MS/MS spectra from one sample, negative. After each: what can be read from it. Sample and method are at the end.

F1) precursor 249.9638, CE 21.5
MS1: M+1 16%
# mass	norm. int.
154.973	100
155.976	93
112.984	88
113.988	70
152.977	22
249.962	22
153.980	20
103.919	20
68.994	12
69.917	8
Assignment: Reads as inorganic or metal-containing ion. (p = 0.80). RT = 1625 s

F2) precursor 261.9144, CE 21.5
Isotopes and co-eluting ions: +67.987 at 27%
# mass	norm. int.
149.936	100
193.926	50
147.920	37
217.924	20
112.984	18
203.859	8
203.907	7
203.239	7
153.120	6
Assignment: Reads as inorganic or metal-containing ion. (p = 0.80). RT = 1629 s

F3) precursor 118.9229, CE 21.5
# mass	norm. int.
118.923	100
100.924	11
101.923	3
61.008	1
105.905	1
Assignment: Reads as inorganic or metal-containing ion. (p = 0.65). RT = 1619 s

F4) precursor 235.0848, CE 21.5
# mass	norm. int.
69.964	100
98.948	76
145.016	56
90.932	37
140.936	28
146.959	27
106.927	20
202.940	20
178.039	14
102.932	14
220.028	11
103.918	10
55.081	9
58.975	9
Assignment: Reads as inorganic or metal-containing ion. This scan alone may not settle the call. (p = 0.78). RT = 1624 s

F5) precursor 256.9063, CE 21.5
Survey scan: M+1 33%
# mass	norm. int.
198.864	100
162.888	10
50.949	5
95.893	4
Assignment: Reads as inorganic or metal-containing ion. (p = 0.65). RT = 1619 s

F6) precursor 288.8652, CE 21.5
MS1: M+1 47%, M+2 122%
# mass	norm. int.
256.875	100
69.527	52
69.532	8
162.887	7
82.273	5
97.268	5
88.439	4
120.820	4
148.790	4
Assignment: Reads as inorganic or metal-containing ion. This scan alone may not settle the call. (p = 0.78). RT = 1631 s

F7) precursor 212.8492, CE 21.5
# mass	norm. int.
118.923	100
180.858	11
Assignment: Reads as inorganic or metal-containing ion. (p = 0.80) The spectrum may be mixed. RT = 1620 s

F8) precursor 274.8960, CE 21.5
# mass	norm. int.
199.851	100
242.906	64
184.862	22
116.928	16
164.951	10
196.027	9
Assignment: Reads as inorganic or metal-containing ion. (p = 0.80). RT = 1631 s

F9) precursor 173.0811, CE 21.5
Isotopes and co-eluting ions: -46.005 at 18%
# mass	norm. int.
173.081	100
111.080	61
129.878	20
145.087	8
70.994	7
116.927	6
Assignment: Losses from the precursor: CO to 145.087. RT = 1629 s

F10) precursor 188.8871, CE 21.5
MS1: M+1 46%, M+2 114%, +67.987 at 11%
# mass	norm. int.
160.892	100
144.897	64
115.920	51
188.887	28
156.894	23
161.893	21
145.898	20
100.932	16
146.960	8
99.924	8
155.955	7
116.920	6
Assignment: Reads as inorganic or metal-containing ion. (p = 0.80). RT = 1626 s

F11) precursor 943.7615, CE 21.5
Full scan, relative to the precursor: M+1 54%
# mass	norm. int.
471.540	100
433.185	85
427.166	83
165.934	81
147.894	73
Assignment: Tentative composition C58H103O9-. This scan alone may not settle the call. Some main peaks are unassigned, so the spectrum may be mixed. RT = 1627 s

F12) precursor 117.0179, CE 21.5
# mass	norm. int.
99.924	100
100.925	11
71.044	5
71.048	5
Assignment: Reads as inorganic or metal-containing ion. (p = 0.80) The spectrum may be mixed. RT = 1620 s

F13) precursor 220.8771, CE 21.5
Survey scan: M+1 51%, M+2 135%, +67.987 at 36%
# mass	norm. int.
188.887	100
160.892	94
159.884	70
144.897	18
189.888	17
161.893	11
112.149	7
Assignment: Reads as inorganic or metal-containing ion. (p = 0.80). RT = 1627 s

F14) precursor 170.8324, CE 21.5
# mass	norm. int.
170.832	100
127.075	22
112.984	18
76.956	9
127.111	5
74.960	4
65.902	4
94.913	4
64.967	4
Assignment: Reads as inorganic or metal-containing ion. (p = 0.80). RT = 1624 s

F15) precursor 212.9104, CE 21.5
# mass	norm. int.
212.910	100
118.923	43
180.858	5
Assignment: Reads as inorganic or metal-containing ion. (p = 0.80). RT = 1632 s

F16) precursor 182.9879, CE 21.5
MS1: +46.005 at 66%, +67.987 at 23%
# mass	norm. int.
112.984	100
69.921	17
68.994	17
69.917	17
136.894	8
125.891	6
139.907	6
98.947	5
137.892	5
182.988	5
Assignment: Reads as inorganic or metal-containing ion. (p = 0.80). RT = 1631 s

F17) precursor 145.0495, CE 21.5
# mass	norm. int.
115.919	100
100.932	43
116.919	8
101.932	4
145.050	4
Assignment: Reads as inorganic or metal-containing ion. (p = 0.80) The spectrum may be mixed. RT = 1619 s

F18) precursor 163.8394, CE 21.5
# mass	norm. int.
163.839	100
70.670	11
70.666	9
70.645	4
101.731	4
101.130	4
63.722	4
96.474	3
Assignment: Reads as inorganic or metal-containing ion. This scan alone may not settle the call. (p = 0.78). RT = 1624 s

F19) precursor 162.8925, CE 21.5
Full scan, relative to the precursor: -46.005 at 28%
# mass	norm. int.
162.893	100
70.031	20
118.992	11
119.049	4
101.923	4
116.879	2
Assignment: Reads as inorganic or metal-containing ion. This scan alone may not settle the call. (p = 0.78). RT = 1624 s

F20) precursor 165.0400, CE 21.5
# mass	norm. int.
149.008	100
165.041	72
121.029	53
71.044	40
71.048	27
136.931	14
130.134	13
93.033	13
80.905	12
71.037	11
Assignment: Tentative composition C5H9O6-. This scan alone may not settle the call. The spectrum may be mixed. RT = 1626 s

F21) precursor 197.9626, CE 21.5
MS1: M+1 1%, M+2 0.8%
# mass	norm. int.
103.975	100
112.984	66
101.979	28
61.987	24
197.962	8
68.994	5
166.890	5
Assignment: Reads as inorganic or metal-containing ion. (p = 0.80). RT = 1625 s

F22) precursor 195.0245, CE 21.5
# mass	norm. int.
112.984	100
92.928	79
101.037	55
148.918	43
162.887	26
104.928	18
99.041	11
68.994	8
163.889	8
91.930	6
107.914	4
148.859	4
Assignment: Reads as inorganic or metal-containing ion. (p = 0.80) The spectrum may be mixed. RT = 1624 s

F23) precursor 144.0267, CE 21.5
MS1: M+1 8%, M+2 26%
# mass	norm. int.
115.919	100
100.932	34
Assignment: Reads as inorganic or metal-containing ion. (p = 0.80). RT = 1624 s

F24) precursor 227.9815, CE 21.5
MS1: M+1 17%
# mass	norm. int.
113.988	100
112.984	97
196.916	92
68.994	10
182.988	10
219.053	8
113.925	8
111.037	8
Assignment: Reads as inorganic or metal-containing ion. (p = 0.80). RT = 1620 s

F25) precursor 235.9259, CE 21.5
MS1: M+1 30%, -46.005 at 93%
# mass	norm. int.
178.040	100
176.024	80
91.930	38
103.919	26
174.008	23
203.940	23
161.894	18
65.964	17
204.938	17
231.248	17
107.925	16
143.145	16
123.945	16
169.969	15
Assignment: Reads as inorganic or metal-containing ion. This scan alone may not settle the call. (p = 0.78). RT = 1630 s

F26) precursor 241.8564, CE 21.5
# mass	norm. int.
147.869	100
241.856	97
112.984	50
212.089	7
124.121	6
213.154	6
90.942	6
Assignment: Reads as inorganic or metal-containing ion. (p = 0.65). RT = 1623 s

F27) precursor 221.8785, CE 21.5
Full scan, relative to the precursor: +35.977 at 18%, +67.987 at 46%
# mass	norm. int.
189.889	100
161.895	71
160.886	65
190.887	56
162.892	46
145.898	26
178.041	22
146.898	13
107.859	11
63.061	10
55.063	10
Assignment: Reads as inorganic or metal-containing ion. (p = 0.80). RT = 1627 s

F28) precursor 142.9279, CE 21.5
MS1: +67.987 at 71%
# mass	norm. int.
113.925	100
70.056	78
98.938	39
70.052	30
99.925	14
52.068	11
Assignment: Reads as inorganic or metal-containing ion. This scan alone may not settle the call. (p = 0.78). RT = 1620 s

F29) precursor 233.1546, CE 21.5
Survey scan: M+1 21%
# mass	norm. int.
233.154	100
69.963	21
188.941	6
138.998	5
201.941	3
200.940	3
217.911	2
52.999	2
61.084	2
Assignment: Reads as inorganic or metal-containing ion. This scan alone may not settle the call. (p = 0.78). RT = 1622 s

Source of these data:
Organism or sample type: Solanum lycopersicum
MS platform: Thermo Q Exactive Plus Orbitrap
Preparation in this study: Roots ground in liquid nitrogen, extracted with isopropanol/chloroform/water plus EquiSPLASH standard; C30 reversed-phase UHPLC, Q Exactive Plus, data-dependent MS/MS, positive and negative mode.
Treatment: control (no waterlogging)
Strain: Moneymaker
Extract: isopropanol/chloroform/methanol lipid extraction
Method: C30 reversed phase, negative mode
Material: roots
Project: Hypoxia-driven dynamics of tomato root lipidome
